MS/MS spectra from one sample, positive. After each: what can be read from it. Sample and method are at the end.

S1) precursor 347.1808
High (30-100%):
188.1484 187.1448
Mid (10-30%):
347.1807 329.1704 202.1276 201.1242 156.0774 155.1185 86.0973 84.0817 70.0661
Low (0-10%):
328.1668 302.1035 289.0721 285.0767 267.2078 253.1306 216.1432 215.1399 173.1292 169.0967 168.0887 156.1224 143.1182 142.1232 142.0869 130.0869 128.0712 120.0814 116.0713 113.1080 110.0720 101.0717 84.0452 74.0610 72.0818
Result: Mass differences fit H2O to 329.1704, C6H10O4 to 201.1242. Fragments with one fitting formula: 168.0887 C6H10N5O+, 156.0774 C6H10N3O2+, 155.1185 C8H15N2O+, 128.0712 C6H10NO2+, 116.0713 C5H10NO2+, 110.0720 C5H8N3+, 101.0717 C4H9N2O+, 86.0973 C5H12N+, 84.0817 C5H10N+, 74.0610 C3H8NO+, 72.0818 C4H10N+, 70.0661 C4H8N+. RT 622 s.

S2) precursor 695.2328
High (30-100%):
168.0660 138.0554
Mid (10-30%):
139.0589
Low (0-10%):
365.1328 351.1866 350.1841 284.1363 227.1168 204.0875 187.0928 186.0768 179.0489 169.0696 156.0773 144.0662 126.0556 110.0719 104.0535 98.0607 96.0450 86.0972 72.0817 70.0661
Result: Fragments with one fitting formula: 156.0773 C6H10N3O2+, 126.0556 C6H8NO2+, 70.0661 C4H8N+. RT 624 s.

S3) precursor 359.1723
High (30-100%):
70.0660 [C4H8N+]
Mid (10-30%):
262.1196 [C13H16N3O3+ loss of C5H7NO] 205.0980 [C11H13N2O2+] 200.1402 [C9H18N3O2+] 188.0714 [C11H10NO2+] 159.0922 [C10H11N2+] 155.0820 [C7H11N2O2+] 127.0872 [C6H11N2O+] 86.0972 [C5H12N+]
Low (0-10%):
359.1735 [C18H23N4O4+ precursor] 315.1432 246.1459 245.1296 244.1092 228.1353 217.1344 [C13H17N2O+] 213.1243 [C10H17N2O3+] 189.1242 [C8H17N2O3+] 183.1136 173.0928 171.1134 [C8H15N2O2+] 155.1177 143.1185 [C7H15N2O+] 132.1025 [C6H14NO2+] 130.0868 123.0798 120.0813 116.0713 [C5H10NO2+] 84.0816 [C5H10N+] 72.0817
Result: [M+H]+ of C18H22N4O4; probably O=C(CNC(=O)C1CCCN1)NC(Cc1c[nH]c2ccccc12)C(=O)O or a near isomer. RT 621 s.
Candidates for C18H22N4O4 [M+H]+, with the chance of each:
O=C(CNC(=O)C1CCCN1)NC(Cc1c[nH]c2ccccc12)C(=O)O, p=0.75
other, p=0.25

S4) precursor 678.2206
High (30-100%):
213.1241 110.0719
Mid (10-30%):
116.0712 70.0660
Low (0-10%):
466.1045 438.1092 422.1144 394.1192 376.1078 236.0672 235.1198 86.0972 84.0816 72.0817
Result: Candidate ion formulas, none certain: C27H40N3O15S+ 0.10. Fragments with one fitting formula: 116.0712 C5H10NO2+, 110.0719 C5H8N3+, 70.0660 C4H8N+. RT 623 s.

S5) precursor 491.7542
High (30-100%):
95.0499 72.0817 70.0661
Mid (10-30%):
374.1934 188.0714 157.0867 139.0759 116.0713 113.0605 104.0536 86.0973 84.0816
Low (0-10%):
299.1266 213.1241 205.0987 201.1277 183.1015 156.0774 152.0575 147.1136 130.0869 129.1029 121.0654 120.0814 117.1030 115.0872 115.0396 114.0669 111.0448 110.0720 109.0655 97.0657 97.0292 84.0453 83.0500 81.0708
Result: Fragments with one fitting formula: 157.0867 C8H13O3+, 156.0774 C6H10N3O2+, 130.0869 C6H12NO2+, 121.0654 C8H9O+, 120.0814 C8H10N+, 116.0713 C5H10NO2+, 115.0396 C5H7O3+, 113.0605 C6H9O2+, 110.0720 C5H8N3+, 109.0655 C7H9O+, 97.0292 C5H5O2+, 95.0499 C6H7O+, 86.0973 C5H12N+, 84.0816 C5H10N+, 72.0817 C4H10N+, 70.0661 C4H8N+. RT 623 s.

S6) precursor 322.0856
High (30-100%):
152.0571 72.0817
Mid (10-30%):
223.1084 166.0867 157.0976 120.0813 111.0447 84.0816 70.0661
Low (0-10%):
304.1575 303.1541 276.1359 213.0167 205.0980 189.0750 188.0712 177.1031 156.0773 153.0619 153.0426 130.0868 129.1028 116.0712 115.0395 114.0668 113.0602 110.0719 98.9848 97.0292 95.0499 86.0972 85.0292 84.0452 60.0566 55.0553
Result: Fragments with one fitting formula: 120.0813 C8H10N+, 116.0712 C5H10NO2+, 113.0602 C6H9O2+, 111.0447 C6H7O2+, 86.0972 C5H12N+, 84.0816 C5H10N+, 72.0817 C4H10N+, 70.0661 C4H8N+. RT 625 s.

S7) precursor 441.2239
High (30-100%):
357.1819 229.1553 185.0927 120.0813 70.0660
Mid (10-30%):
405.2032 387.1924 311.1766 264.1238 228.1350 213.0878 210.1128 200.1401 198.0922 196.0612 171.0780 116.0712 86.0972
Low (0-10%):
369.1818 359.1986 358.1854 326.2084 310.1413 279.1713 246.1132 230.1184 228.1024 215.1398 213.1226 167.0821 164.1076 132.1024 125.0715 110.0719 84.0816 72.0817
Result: Candidate ion formulas, none certain: C21H33N2O8+ 0.43. Mass differences fit 2 H2O to 405.2032, 3 H2O to 387.1924. Fragments with one fitting formula: 125.0715 C6H9N2O+, 120.0813 C8H10N+, 116.0712 C5H10NO2+, 86.0972 C5H12N+, 84.0816 C5H10N+, 72.0817 C4H10N+, 70.0660 C4H8N+. RT 620 s.

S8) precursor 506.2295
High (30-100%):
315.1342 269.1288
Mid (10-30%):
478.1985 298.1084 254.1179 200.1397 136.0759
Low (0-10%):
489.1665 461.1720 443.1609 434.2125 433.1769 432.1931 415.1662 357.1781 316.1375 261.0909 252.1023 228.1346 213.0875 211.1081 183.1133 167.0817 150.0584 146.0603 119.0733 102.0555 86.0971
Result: Mass differences fit C2H4 to 478.1985. Fragments with one fitting formula: 86.0971 C5H12N+. RT 622 s.

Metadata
Source given for the study: C57BL/6
Acquired on: Q-Exactive
Study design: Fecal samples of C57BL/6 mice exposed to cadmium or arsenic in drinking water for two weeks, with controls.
Method: nanoLC Q-Exactive positive DDA
Study: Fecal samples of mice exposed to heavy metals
